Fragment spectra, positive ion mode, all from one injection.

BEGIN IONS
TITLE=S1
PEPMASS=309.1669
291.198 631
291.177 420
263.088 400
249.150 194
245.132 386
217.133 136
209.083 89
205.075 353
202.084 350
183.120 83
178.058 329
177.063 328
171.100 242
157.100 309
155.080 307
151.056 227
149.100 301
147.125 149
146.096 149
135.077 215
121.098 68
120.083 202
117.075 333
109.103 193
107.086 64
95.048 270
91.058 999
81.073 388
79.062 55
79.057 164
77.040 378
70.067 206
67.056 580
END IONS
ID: Small ions: 147.125 C5H15N4O+, 146.096 C10H12N+, 107.086 C8H11+. No formula scored well. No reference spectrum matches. Retention 15.9 min.

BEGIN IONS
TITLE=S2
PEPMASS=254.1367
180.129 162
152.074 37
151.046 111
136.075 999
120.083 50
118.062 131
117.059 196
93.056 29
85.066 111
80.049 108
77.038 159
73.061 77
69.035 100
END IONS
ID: Small ions: 85.066 C5H9O+, 80.049 C5H6N+. No formula scored well. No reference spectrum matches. Retention 15.9 min.

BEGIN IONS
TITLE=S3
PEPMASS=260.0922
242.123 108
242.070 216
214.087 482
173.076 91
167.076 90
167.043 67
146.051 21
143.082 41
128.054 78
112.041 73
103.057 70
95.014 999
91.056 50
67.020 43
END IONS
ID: C14H14NO4+; most likely C14H13NO4 as [M+H]+. No structure assigned. Some main peaks are unassigned, so the spectrum may be mixed. Retention 15.9 min.

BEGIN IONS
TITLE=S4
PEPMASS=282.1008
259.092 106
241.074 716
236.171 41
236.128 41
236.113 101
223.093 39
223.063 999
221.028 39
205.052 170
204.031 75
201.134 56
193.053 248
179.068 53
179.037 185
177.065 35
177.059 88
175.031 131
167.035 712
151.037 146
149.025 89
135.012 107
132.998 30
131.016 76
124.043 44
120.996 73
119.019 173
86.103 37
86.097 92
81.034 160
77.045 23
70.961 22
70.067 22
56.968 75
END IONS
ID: Small ions: 86.097 C5H12N+. Candidate ion formulas, none certain: C10H20NO6S+ 0.13. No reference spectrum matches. Retention 16.0 min.

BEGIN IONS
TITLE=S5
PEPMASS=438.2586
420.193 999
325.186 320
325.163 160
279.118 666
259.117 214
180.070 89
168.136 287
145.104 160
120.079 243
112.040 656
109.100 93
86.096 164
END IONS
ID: Small ions: 112.040 C5H6NO2+, 86.096 C5H12N+. Commonly read as 86.096 (leucine or isoleucine immonium), though other structures fit. No formula scored well. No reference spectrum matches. Retention 16.0 min.

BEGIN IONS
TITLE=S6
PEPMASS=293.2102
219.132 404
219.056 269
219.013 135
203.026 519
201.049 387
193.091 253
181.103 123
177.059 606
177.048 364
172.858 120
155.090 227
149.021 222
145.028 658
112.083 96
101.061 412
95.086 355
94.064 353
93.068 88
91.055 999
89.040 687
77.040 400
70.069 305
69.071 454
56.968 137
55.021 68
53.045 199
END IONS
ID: Tentative composition C18H29O3+. Retention 16.0 min.

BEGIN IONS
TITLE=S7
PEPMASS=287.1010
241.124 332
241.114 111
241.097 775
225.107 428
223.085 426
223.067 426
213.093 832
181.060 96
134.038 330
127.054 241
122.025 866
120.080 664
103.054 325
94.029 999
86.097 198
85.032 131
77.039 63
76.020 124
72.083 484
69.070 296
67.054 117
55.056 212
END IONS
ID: Precursor loses CH2O2 to 241.097, CH2O2 + H2O to 223.085. Small ions: 127.054 C10H7+, 103.054 C8H7+, 86.097 C5H12N+, 77.039 C6H5+, 69.070 C5H9+, 67.054 C5H7+. Commonly read as 86.097 (leucine or isoleucine immonium), though other structures fit. No formula scored well. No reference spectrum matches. Retention 16.0 min.

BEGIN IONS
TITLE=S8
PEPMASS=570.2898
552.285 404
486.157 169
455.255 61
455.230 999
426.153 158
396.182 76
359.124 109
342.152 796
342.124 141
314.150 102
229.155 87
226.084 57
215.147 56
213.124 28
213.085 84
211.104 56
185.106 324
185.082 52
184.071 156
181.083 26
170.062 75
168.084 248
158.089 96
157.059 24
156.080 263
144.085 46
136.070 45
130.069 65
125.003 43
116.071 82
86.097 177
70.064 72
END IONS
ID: C29H40N5O7+; most likely C29H39N5O7 as [M+H]+. No structure assigned. A better scan would help confirm this. Retention 16.0 min.
Annotated peaks: 86.097 = C5H12N+; 116.071 = C5H10NO2+; 156.080 = C11H10N+; 184.071 = C7H10N3O3+; 211.104 = C5H15N4O5+; 229.155 = C11H21N2O3+; 314.150 = C17H20N3O3+; 342.124 = C18H18N2O5+•; 342.152 = C14H22N4O6+•; 359.124 = C18H19N2O6+; 396.182 = C23H26NO5+; 426.153 = C23H24NO7+; 455.230 = C24H31N4O5+; 455.255 = C26H35N2O5+; 552.285 = C29H38N5O6+ (loss of H2O)

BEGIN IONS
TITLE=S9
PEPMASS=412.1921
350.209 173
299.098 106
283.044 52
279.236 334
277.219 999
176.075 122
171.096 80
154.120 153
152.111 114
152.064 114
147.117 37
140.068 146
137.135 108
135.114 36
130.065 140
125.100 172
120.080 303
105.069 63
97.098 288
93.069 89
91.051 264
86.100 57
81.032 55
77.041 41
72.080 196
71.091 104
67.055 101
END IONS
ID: Small ions: 130.065 C9H8N+, 120.080 C8H10N+, 67.055 C5H7+. Commonly read as 120.080 (phenylalanine immonium), though other structures fit. No formula scored well. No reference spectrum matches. Retention 16.1 min.

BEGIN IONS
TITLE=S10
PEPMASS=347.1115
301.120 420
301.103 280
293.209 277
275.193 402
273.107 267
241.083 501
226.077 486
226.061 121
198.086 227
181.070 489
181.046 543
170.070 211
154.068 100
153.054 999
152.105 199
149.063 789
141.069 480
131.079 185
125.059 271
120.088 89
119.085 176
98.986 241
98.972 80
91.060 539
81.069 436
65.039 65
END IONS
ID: Small ions: 119.085 C9H11+, 81.069 C6H9+, 65.039 C5H5+. No formula scored well. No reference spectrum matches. Retention 16.1 min.

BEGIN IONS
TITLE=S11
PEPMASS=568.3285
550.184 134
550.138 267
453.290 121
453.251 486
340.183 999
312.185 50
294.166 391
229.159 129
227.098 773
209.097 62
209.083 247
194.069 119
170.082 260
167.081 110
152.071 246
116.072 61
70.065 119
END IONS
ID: Small ions: 152.071 C8H10NO2+, 70.065 C4H8N+. No formula scored well. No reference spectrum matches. Retention 16.2 min.

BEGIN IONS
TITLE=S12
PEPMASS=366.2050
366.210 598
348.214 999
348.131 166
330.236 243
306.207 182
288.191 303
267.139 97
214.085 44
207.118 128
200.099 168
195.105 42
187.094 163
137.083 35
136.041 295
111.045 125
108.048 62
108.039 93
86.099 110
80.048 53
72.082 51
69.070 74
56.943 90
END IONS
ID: Small ions: 111.045 C6H7O2+, 72.082 C4H10N+, 69.070 C5H9+. No formula scored well. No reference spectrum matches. Retention 16.2 min.

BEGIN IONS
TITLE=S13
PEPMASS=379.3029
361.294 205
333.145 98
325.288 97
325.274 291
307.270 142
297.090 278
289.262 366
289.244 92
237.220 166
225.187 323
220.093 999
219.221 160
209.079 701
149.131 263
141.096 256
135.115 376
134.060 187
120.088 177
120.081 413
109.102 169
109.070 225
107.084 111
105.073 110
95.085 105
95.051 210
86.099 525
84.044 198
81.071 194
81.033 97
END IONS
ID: Precursor loses H2O to 361.294, 3 H2O to 325.274. Small ions: 120.081 C8H10N+, 109.102 C8H13+. Commonly read as 120.081 (phenylalanine immonium), though other structures fit. No formula scored well. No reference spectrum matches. Retention 16.2 min.

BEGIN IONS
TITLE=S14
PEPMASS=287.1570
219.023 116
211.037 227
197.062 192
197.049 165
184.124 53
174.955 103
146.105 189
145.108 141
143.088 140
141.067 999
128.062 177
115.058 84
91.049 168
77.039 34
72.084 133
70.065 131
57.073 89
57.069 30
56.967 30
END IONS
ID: Small ions: 145.108 C5H13N4O+, 70.065 C4H8N+. No formula scored well. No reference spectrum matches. Retention 16.2 min.

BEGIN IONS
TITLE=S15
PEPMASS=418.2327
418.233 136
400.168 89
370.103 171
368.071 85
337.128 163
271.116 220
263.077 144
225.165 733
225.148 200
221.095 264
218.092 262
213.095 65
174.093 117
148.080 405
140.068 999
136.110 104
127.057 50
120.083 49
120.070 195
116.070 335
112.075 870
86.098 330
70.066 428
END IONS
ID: Small ions: 116.070 C5H10NO2+, 70.066 C4H8N+. Commonly read as 70.066 (proline immonium), though other structures fit. No formula scored well. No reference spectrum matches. Retention 16.3 min.

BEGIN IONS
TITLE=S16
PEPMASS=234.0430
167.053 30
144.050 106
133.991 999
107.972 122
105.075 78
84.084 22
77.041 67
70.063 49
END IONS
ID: Candidate ion formulas, none certain: C8H12NO5S+ 0.17. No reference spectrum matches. Retention 16.3 min.

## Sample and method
Source given for the study: vinegar
Mass spectrometer: Agilent 5977B,  TripleTOF5600
Sample: material: commercial vinegar
Study: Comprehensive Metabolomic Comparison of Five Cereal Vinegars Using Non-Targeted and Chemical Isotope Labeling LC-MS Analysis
Keywords: GC-MS, LC-MS
